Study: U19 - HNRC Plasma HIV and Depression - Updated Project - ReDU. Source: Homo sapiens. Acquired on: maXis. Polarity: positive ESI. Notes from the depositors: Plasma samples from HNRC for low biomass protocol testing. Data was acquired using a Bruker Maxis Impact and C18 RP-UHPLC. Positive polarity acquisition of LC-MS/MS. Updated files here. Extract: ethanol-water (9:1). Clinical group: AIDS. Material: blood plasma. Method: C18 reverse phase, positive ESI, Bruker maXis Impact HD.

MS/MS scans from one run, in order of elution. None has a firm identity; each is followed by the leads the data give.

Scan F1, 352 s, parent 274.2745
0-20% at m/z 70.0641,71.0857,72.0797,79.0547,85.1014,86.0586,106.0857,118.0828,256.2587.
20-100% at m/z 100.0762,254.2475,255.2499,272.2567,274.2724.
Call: Composition C16H36NO2+; not identified further.

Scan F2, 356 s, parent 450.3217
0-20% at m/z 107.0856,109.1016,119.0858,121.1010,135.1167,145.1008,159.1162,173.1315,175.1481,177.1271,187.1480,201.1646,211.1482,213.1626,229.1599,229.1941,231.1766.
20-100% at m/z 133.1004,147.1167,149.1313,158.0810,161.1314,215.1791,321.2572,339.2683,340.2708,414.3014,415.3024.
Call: [M+H]+ of C26H43NO5, probably Glycoursodeoxycholic acid, CC(CCC(=O)NCC(=O)O)C1CCC2C3C(O)CC4CC(O)CCC4(C)C3CCC12C. Class: Steroids and steroid derivatives. Confidence 0.82.
Possible structures for C26H43NO5 [M+H]+ (probability): 0.82 Glycoursodeoxycholic acid, CC(CCC(=O)NCC(=O)O)C1CCC2C3C(O)CC4CC(O)CCC4(C)C3CCC12C; 0.03 glycodeoxycholic acid, CC(CCC(=O)NCC(=O)O)C1CCC2C3CCC4CC(O)CCC4(C)C3CC(O)C12C; 0.15 something else
Annotated peaks: m/z 107.0856 C8H11+; m/z 109.1016 C8H13+; m/z 119.0858 C9H11+; m/z 121.1010 C9H13+; m/z 133.1004 C10H13+; m/z 135.1167 C10H15+; m/z 145.1008 C11H13+; m/z 147.1167 C11H15+; m/z 158.0810 C7H12NO3+; m/z 159.1162 C12H15+; m/z 161.1314 C12H17+; m/z 173.1315 C13H17+; m/z 175.1481 C13H19+; m/z 177.1271 C12H17O+; m/z 187.1480 C14H19+; m/z 201.1646 C15H21+; m/z 211.1482 C16H19+; m/z 213.1626 C16H21+; m/z 215.1791 C16H23+; m/z 229.1941 C17H25+; m/z 321.2572 C24H33+; m/z 339.2683 C24H35O+; m/z 414.3014 C26H40NO3+

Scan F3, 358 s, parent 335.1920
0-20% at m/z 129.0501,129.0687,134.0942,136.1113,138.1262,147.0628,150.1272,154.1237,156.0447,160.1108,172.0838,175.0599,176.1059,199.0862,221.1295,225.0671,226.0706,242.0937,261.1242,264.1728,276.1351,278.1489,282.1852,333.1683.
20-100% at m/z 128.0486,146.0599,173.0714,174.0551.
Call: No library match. Formula: undetermined. Low-mass fragments fit 150.1272 C10H16N+, 136.1113 C9H14N+.

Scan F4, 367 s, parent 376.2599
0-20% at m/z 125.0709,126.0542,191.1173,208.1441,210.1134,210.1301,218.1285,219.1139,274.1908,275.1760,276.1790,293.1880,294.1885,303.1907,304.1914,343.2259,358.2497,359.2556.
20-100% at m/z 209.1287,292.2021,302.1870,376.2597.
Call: [M+H]+ of C21H33N3O3, probably CC(C)(C)C(=O)Nc1cc(NC(=O)C(C)(C)C)cc(NC(=O)C(C)(C)C)c1. Class: Benzene and substituted derivatives. Confidence 0.71.
Possible structures for C21H33N3O3 [M+H]+ (probability): 0.71 CC(C)(C)C(=O)Nc1cc(NC(=O)C(C)(C)C)cc(NC(=O)C(C)(C)C)c1; 0.29 something else
Annotated peaks: m/z 125.0709 C6H9N2O+; m/z 126.0542 C6H8NO2+; m/z 208.1441 C11H18N3O+; m/z 209.1287 C11H17N2O2+; m/z 218.1285 C12H16N3O+; m/z 274.1908 C16H24N3O+; m/z 275.1760 C16H23N2O2+; m/z 292.2021 C16H26N3O2+; m/z 293.1880 C19H23N3+•; m/z 302.1870 C17H24N3O2+; m/z 358.2497 C21H32N3O2+; m/z 376.2597 C21H34N3O3+ (precursor)

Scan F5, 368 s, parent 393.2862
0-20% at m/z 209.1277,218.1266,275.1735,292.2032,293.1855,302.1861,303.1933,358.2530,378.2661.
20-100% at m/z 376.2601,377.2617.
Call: [M+NH4]+ of C21H33N3O3; best candidate, uncertain: CC(C)(C)C(=O)Nc1cc(NC(=O)C(C)(C)C)cc(NC(=O)C(C)(C)C)c1. Class: Benzene and substituted derivatives. Confidence 0.67.
Possible structures for C21H33N3O3 [M+NH4]+ (probability): 0.67 CC(C)(C)C(=O)Nc1cc(NC(=O)C(C)(C)C)cc(NC(=O)C(C)(C)C)c1; 0.05 N-[3,5-bis(2-methylbutanoylamino)phenyl]-2-methylbutanamide, CCC(C)C(=O)Nc1cc(NC(=O)C(C)CC)cc(NC(=O)C(C)CC)c1; 0.28 something else
Annotated peaks: m/z 293.1855 C16H25N2O3+; m/z 302.1861 C19H26O3+•; m/z 376.2601 C21H34N3O3+

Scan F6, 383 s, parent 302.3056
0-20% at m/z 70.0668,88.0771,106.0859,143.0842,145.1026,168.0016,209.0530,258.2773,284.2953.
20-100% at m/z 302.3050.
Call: Composition C18H40NO2+; not identified further. This scan alone may not settle the call.

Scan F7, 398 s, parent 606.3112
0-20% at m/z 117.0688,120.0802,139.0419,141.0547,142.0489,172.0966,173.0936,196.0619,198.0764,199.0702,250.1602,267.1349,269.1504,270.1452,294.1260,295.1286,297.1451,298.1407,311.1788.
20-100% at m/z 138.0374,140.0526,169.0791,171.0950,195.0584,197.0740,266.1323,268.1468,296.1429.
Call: [M+H]+ of C33H43N5O4S, probably CC(C)c1nc(CN(C)C(=O)NC(C(=O)NC(Cc2ccccc2)CC2OC(=O)NC2Cc2ccccc2)C(C)C)cs1. Confidence 0.76.
Possible structures for C33H43N5O4S [M+H]+ (probability): 0.76 CC(C)c1nc(CN(C)C(=O)NC(C(=O)NC(Cc2ccccc2)CC2OC(=O)NC2Cc2ccccc2)C(C)C)cs1; 0.24 something else
Annotated peaks: m/z 138.0374 C7H8NS+; m/z 140.0526 C7H10NS+; m/z 169.0791 C8H13N2S+; m/z 171.0950 C8H15N2S+; m/z 195.0584 C9H11N2OS+; m/z 197.0740 C9H13N2OS+; m/z 266.1323 C13H20N3OS+; m/z 268.1468 C13H22N3OS+; m/z 270.1452 C12H20N3O4+; m/z 294.1260 C14H20N3O2S+

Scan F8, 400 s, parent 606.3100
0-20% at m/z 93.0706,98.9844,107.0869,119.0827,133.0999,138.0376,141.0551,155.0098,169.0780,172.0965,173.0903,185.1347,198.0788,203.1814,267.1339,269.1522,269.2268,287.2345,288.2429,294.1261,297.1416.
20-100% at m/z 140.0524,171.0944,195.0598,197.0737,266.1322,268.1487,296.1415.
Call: [M+H]+ of C33H43N5O4S, probably CC(C)c1nc(CN(C)C(=O)NC(C(=O)NC(Cc2ccccc2)CC2OC(=O)NC2Cc2ccccc2)C(C)C)cs1. Class: Carboxylic acids and derivatives. Confidence 0.75.
Possible structures for C33H43N5O4S [M+H]+ (probability): 0.75 CC(C)c1nc(CN(C)C(=O)NC(C(=O)NC(Cc2ccccc2)CC2OC(=O)NC2Cc2ccccc2)C(C)C)cs1; 0.25 something else
Annotated peaks: m/z 138.0376 C7H8NS+; m/z 140.0524 C7H10NS+; m/z 171.0944 C8H15N2S+; m/z 197.0737 C9H13N2OS+; m/z 266.1322 C13H20N3OS+; m/z 269.2268 C20H29+; m/z 287.2345 C18H29N3+•; m/z 288.2429 C18H30N3+; m/z 294.1261 C14H20N3O2S+; m/z 296.1415 C14H22N3O2S+; m/z 297.1416 C18H21N2S+

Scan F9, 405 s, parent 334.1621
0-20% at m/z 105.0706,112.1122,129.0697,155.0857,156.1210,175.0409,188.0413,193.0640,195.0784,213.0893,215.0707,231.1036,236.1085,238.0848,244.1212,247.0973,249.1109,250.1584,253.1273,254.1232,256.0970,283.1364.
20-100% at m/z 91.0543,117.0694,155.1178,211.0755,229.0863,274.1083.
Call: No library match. Formula: undetermined. Low-mass fragments fit 155.1178 C8H15N2O+, 155.0857 C12H11+, 129.0697 C10H9+, 117.0694 C9H9+, 112.1122 C7H14N+, 91.0543 C7H7+. Often a marker: 91.0543 (benzyl or tropylium); isomers are possible.

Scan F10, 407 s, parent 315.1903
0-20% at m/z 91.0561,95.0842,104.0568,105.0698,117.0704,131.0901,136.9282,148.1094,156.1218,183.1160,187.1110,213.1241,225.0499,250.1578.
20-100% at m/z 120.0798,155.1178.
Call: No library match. Formula: undetermined. Low-mass fragments fit 155.1178 C8H15N2O+, 117.0704 C9H9+, 105.0698 C8H9+.

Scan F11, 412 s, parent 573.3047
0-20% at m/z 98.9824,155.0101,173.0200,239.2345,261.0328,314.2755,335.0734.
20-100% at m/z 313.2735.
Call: Probably LPI 16:0, C25H49O12P, as [M+H]+. Confidence 0.90.
Annotated peaks: m/z 155.0101 C3H8O5P+; m/z 313.2735 C19H37O3+; m/z 335.0734 C9H20O11P+

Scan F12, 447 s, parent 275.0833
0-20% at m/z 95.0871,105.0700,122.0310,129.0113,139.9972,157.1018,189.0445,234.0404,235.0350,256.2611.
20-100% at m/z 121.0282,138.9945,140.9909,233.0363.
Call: [M+H]+ of C16H15ClO2; best candidate, uncertain: (4-chlorophenyl)-(4-propan-2-yloxyphenyl)methanone, CC(C)Oc1ccc(C(=O)c2ccc(Cl)cc2)cc1. Confidence 0.55.
Possible structures for C16H15ClO2 [M+H]+ (probability): 0.55 (4-chlorophenyl)-(4-propan-2-yloxyphenyl)methanone, CC(C)Oc1ccc(C(=O)c2ccc(Cl)cc2)cc1; 0.15 (3-chlorophenyl)-(4-propan-2-yloxyphenyl)methanone, CC(C)Oc1ccc(C(=O)c2cccc(Cl)c2)cc1; 0.12 (2-chlorophenyl)-(4-propan-2-yloxyphenyl)methanone, CC(C)Oc1ccc(C(=O)c2ccccc2Cl)cc1; 0.18 something else
Annotated peaks: m/z 121.0282 C7H5O2+; m/z 138.9945 C7H4ClO+; m/z 233.0363 C13H10ClO2+

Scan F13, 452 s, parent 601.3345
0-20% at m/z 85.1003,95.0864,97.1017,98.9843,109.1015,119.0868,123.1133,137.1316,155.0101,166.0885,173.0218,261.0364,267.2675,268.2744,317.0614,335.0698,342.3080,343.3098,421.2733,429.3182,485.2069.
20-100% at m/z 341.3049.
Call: Probably LPI 18:0, C27H53O12P, as [M+H]+. Confidence 0.78.
Annotated peaks: m/z 155.0101 C3H8O5P+; m/z 341.3049 C21H41O3+

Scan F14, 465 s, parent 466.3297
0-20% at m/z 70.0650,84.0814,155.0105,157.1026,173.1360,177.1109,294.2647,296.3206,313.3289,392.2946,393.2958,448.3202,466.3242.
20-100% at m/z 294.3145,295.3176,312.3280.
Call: Likely formula C23H48NO6P ([M+H]+, ion C23H49NO6P+). This scan alone may not settle the call. Confidence 0.86.
Annotated peaks: m/z 84.0814 C5H10N+; m/z 155.0105 C3H8O5P+; m/z 294.3145 C20H40N+; m/z 466.3242 C23H49NO6P+ (precursor)

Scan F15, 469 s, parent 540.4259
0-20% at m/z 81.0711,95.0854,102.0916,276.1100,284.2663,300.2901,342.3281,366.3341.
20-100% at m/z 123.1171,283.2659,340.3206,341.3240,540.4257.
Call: Likely formula C31H57NO6 ([M+H]+, ion C31H58NO6+). Confidence 0.81.
Possible structures for C31H57NO6 [M+H]+ (probability): 0.23 CCCCCCCCCCCCCCCC(=O)OCCN1C(C)(C)CC(OC(=O)CCC(=O)O)CC1(C)C (in silico); 0.77 something else
Annotated peaks: m/z 95.0854 C7H11+; m/z 102.0916 C5H12NO+; m/z 123.1171 C9H15+; m/z 300.2901 C18H38NO2+; m/z 340.3206 C21H42NO2+; m/z 540.4257 C31H58NO6+ (precursor)

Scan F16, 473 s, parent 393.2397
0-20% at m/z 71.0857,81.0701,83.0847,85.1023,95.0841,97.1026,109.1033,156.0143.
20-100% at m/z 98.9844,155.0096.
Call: Composition C19H38O6P+; not identified further. Confidence 0.99.
Annotated peaks: m/z 98.9844 H4O4P+; m/z 155.0096 C3H8O5P+

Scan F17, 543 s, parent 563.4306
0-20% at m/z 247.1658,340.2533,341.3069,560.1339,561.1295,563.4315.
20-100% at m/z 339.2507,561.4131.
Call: Likely formula C32H60O6 ([M+Na]+, ion C32H60NaO6+). Confidence 0.76.
Annotated peaks: m/z 247.1658 C14H24NaO2+; m/z 339.2507 C18H36NaO4+; m/z 563.4315 C32H60NaO6+ (precursor)

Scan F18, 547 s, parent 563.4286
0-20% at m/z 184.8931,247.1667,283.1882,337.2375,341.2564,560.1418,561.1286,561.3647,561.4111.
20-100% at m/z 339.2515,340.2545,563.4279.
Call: Tentative composition C32H60NaO6+. Confidence 0.59.
Annotated peaks: m/z 247.1667 C14H24NaO2+; m/z 283.1882 C14H28NaO4+; m/z 563.4279 C32H60NaO6+ (precursor)

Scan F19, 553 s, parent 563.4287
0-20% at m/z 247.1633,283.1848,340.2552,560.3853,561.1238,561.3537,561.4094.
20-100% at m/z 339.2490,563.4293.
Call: Likely formula C32H60O6 ([M+Na]+, ion C32H60NaO6+). This scan alone may not settle the call. Confidence 0.71.
Annotated peaks: m/z 339.2490 C18H36NaO4+; m/z 563.4293 C32H60NaO6+ (precursor)
